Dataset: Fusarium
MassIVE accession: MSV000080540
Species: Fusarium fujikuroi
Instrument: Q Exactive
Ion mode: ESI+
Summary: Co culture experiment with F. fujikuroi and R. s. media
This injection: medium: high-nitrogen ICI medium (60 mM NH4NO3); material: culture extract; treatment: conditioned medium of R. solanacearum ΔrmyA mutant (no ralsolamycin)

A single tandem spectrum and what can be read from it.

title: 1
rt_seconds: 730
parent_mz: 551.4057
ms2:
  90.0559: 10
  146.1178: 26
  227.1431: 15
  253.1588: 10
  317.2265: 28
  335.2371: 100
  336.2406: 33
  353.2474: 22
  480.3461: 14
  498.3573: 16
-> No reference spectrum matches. No confident formula. Low-mass fragments fit 90.0559 C3H8NO2+.
